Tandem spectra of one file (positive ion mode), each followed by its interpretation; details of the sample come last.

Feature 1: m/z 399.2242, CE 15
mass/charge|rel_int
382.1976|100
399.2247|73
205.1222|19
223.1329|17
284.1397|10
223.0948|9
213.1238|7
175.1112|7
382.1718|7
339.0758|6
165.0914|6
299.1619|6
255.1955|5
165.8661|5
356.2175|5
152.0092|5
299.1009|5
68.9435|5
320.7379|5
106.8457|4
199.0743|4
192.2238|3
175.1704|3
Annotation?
Neutral losses: NH3 to 382.1976. Ranked ion formulas (unconfirmed): C18H31N4O6+, score 0.90. If right, neutral C18H30N4O6, [M+H]+. Assuming C18H31N4O6+: fragments: 382.1976 C18H28N3O6+, 356.2175 C17H30N3O5+, 284.1397 C16H18N3O2+, 255.1955 C15H27O3+, 223.1329 C13H19O3+, 213.1238 C10H17N2O3+, 205.1222 C13H17O2+, 175.1112 C12H15O+, 165.0914 C10H13O2+. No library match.

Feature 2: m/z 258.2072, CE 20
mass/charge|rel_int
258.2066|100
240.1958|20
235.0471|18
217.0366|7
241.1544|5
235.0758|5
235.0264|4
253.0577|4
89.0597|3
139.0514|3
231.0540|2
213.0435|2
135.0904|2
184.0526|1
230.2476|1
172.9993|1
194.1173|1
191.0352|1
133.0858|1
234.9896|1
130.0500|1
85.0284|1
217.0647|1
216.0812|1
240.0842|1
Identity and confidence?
Neutral losses: H2O to 240.1958. Fragments with one fitting formula: 89.0597 C4H9O2+. Possible markers: 89.0597 (polyethylene glycol unit). No confident formula. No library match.

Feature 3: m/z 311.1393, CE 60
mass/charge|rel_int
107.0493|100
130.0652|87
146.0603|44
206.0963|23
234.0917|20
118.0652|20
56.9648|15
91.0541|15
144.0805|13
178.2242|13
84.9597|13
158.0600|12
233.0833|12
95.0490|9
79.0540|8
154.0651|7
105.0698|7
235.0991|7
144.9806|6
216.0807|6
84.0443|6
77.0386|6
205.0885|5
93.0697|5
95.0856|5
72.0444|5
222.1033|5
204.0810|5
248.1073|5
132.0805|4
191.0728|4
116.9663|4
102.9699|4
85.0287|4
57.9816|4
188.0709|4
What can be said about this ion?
[M+H]+ of C18H18N2O3; a weak lead is O=C(O)C(Cc1c[nH]c2ccccc12)NCc1ccc(O)cc1 or something close to it. A better scan would help confirm this. (p = 0.51).
Ranked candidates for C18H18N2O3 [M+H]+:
- O=C(O)C(Cc1c[nH]c2ccccc12)NCc1ccc(O)cc1: 28%
- something else: 72%
Assigned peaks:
- 72.0444 = C3H6NO+
- 77.0386 = C6H5+
- 79.0540 = C6H7+
- 84.0443 = C4H6NO+
- 91.0541 = C7H7+
- 93.0697 = C7H9+
- 95.0490 = C6H7O+
- 95.0856 = C7H11+
- 105.0698 = C8H9+
- 107.0493 = C7H7O+
- 118.0652 = C8H8N+
- 130.0652 = C9H8N+
- 132.0805 = C9H10N+
- 144.0805 = C10H10N+
- 146.0603 = C9H8NO+
- 154.0651 = C11H8N+
- 158.0600 = C10H8NO+
- 204.0810 = C15H10N+
- 206.0963 = C15H12N+
- 216.0807 = C16H10N+
- 233.0833 = C16H11NO+•
- 234.0917 = C16H12NO+
- 248.1073 = C17H14NO+

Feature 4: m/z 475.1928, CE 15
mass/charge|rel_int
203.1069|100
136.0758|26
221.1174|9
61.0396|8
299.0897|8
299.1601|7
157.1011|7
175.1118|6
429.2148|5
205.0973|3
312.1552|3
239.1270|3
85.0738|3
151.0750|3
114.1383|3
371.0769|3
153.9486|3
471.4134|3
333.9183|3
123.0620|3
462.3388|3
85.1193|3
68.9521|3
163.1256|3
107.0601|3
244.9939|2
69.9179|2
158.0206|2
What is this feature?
Fragments with one fitting formula: 157.1011 C12H13+, 136.0758 C8H10NO+. Possible markers: 136.0758 (tyrosine immonium). No confident formula. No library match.

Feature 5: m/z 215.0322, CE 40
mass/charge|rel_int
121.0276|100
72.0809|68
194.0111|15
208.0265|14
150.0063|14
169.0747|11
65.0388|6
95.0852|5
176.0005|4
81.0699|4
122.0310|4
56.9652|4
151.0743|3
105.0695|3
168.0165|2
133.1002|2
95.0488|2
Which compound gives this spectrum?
Fragments with one fitting formula: 65.0388 C5H5+. No confident formula. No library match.

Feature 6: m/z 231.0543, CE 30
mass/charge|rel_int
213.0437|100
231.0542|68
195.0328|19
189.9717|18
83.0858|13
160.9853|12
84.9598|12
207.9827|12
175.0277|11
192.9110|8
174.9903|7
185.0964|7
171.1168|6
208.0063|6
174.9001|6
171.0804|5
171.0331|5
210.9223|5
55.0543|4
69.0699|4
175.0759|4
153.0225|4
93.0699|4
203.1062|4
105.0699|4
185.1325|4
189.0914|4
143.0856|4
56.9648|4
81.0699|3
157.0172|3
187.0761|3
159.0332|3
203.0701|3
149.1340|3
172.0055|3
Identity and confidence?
Neutral losses: H2O to 213.0437, 2 H2O to 195.0328. Fragments with one fitting formula: 83.0858 C6H11+. No confident formula. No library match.

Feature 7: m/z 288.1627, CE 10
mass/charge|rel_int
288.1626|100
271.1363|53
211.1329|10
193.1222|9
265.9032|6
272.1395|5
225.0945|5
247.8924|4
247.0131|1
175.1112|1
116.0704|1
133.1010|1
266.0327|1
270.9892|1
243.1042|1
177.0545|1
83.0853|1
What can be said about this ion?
Tentative composition C14H26NO3S+. (p = 0.80).
Assigned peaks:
- 193.1222 = C12H17O2+
- 211.1329 = C12H19O3+
- 225.0945 = C12H17O2S+
- 271.1363 = C14H23O3S+
- 288.1626 = C14H26NO3S+ precursor

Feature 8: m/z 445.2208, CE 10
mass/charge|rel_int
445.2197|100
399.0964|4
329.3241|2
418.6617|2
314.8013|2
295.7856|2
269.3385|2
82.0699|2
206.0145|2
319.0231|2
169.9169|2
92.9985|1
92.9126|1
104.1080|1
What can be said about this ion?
Tentative composition C21H29N6O5+. A better scan would help confirm this.

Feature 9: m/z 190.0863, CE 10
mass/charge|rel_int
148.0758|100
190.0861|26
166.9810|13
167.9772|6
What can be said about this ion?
Neutral losses: C2H2O to 148.0758. Ranked ion formulas (unconfirmed): C11H12NO2+, score 0.76. If right, neutral C11H11NO2, [M+H]+. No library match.

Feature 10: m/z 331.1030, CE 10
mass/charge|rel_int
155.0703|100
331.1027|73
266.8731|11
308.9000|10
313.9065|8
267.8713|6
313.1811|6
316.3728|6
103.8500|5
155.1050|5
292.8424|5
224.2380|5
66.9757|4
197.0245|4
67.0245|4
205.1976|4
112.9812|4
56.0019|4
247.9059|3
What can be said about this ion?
Ion C14H19O9+, likely [M+H]+ of C14H18O9; structure open. A better scan would help confirm this. (p = 0.90).
Assigned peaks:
- 155.0703 = C8H11O3+
- 331.1027 = C14H19O9+ precursor

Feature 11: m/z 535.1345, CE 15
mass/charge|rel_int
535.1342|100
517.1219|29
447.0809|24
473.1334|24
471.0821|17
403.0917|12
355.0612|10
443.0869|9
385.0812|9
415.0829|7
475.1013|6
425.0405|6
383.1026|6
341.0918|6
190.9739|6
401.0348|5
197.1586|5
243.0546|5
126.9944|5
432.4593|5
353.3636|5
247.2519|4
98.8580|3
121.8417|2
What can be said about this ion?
Neutral losses: C5H8O4 to 403.0917. No confident formula. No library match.

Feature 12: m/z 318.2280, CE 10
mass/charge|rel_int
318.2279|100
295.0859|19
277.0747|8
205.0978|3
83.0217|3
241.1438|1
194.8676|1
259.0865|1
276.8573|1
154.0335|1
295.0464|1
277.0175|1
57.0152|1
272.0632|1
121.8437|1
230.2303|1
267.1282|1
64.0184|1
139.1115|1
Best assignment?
The ion is C16H32NO5+. A better scan would help confirm this.

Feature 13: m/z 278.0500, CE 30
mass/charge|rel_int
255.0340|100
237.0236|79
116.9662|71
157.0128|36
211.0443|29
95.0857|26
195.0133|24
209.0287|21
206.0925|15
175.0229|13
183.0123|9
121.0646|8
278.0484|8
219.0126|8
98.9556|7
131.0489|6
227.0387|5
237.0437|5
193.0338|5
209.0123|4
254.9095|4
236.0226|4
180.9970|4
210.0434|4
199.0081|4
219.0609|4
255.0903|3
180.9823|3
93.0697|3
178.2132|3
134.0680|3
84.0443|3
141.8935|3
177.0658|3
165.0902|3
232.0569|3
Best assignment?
No confident formula. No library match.

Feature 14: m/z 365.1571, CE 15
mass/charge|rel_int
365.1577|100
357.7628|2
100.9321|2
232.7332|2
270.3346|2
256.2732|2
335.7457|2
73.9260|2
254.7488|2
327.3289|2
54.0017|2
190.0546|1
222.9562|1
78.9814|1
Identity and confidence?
Tentative composition C14H30KO8+. This ion alone may not settle the call.

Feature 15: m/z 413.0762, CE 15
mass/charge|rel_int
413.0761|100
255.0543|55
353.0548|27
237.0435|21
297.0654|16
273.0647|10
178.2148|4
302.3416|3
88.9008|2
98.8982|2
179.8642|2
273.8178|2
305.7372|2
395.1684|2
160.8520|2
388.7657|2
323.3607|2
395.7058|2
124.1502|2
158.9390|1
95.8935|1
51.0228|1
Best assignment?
Neutral losses: C2H4O2 to 353.0548, C6H8O6 to 237.0435. No confident formula. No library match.

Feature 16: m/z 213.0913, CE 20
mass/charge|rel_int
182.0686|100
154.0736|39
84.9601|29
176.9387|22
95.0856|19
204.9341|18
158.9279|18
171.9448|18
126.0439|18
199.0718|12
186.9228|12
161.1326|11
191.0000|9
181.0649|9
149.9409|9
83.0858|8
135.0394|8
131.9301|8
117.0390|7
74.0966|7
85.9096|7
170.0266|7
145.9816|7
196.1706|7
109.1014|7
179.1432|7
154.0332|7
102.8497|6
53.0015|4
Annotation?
Tentative composition C14H13O2+. The call may need more than this one scan. Some main peaks are unassigned, so the spectrum may be mixed.

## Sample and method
Study organism: Homo sapiens
Study: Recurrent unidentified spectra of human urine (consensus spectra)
